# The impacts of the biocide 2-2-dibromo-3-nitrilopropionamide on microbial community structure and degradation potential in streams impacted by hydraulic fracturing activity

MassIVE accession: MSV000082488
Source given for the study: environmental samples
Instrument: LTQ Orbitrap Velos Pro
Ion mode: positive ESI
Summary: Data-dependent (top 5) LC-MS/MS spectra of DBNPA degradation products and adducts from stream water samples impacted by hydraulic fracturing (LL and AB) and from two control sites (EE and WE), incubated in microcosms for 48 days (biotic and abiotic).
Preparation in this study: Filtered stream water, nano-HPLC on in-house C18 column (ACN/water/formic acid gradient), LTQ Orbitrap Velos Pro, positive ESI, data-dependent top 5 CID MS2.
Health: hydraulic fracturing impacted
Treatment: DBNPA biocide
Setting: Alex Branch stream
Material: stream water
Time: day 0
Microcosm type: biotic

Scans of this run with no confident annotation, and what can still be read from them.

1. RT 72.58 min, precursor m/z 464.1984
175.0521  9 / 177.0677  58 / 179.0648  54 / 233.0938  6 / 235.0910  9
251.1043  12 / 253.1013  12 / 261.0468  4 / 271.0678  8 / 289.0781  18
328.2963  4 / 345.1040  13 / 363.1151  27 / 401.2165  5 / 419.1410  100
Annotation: Ion formula probably C26H30N3O3S+. Confidence 0.56.
Fragment ions: 179.0648 C9H11N2S+ | 235.0910 C12H15N2OS+ | 251.1043 C15H13N3O+• | 261.0468 C16H9N2S+ | 289.0781 C18H13N2S+ | 345.1040 C21H17N2OS+ | 363.1151 C21H19N2O2S+ | 419.1410 C24H23N2O3S+ (C2H7N lost)

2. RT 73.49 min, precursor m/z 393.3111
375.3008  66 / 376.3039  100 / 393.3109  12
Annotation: Ion formula probably C23H41N2O3+. Another ion of the same compound would help confirm this. Some main peaks are unassigned, so the spectrum may be mixed.

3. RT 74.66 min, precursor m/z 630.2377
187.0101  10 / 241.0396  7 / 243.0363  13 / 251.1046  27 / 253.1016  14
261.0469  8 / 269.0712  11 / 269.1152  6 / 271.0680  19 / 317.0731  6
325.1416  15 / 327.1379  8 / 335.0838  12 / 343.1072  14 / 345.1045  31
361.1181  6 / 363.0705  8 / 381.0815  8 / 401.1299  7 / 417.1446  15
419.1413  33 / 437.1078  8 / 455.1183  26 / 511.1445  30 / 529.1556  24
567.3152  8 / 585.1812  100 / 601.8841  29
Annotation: Ion formula probably C28H40NO15+. Confidence 0.56.
Fragment ions: 243.0363 C6H11O10+ | 253.1016 C20H13+ | 261.0469 C6H13O11+ | 271.0680 C11H13NO7+• | 317.0731 C9H17O12+ | 325.1416 C20H21O4+ | 327.1379 C23H19O2+ | 343.1072 C18H17NO6+• | 345.1045 C11H21O12+ | 363.0705 C17H15O9+ | 381.0815 C17H17O10+ | 401.1299 C14H25O13+ | 417.1446 C21H23NO8+• | 419.1413 C14H27O14+ | 437.1078 C20H21O11+ | 455.1183 C20H23O12+ | 511.1445 C23H27O13+ | 529.1556 C23H29O14+ | 585.1812 C26H33O15+ (C2H7N lost)

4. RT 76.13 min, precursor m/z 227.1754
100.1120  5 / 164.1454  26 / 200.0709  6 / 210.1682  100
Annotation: Ion formula probably C12H23N2O2+. This spectrum alone may not be enough to confirm it. Some main peaks are unassigned, so the spectrum may be mixed.

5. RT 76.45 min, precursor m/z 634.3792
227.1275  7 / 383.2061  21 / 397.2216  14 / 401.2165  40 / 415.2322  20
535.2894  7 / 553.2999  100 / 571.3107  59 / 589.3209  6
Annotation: Ion formula probably C31H56NO12+. Confidence 0.62.
Fragment ions: 227.1275 C12H19O4+ | 383.2061 C20H31O7+ | 397.2216 C21H33O7+ | 401.2165 C20H33O8+ | 415.2322 C21H35O8+ | 535.2894 C29H43O9+ (C2H13NO3 lost) | 553.2999 C29H45O10+ (C2H11NO2 lost) | 571.3107 C29H47O11+ (C2H9NO lost) | 589.3209 C29H49O12+ (C2H7N lost)

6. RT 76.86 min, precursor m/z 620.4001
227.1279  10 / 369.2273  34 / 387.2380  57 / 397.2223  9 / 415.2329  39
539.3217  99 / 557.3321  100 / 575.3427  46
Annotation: Precursor loses C2H7N to 575.3427. Candidate ion formulas, none certain: C31H58NO11+ (score 0.26, explains 95%).

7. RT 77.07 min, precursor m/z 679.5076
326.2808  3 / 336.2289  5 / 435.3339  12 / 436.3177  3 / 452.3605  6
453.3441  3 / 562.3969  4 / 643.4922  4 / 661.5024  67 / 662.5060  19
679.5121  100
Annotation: Tentatively O=C1CCCCC(=O)NCCCCCCNC(=O)CCCCC(=O)NCCCCCCNC(=O)CCCCC(=O)NCCCCCCN1 (C36H66N6O6, [M+H]+). Confidence 0.63.
Fragment ions: 326.2808 C18H36N3O2+ | 336.2289 C18H30N3O3+ | 435.3339 C24H43N4O3+ | 436.3177 C24H42N3O4+ | 452.3605 C24H46N5O3+ | 453.3441 C24H45N4O4+ | 562.3969 C30H52N5O5+ | 643.4922 C36H63N6O4+ (2 H2O lost) | 661.5024 C36H65N6O5+ (H2O lost) | 679.5121 precursor
Candidates for C36H66N6O6 [M+H]+, with the chance of each: O=C1CCCCC(=O)NCCCCCCNC(=O)CCCCC(=O)NCCCCCCNC(=O)CCCCC(=O)NCCCCCCN1: 0.63 | something else: 0.37

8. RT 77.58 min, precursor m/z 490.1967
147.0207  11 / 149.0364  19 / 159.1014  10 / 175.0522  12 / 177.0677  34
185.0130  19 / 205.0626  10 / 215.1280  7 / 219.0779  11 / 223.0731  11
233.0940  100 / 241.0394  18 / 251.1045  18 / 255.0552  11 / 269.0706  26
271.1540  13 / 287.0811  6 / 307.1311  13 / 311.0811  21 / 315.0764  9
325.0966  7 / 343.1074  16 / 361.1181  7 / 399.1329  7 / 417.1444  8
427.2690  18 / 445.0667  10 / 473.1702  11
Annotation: Precursor loses NH3 to 473.1702.
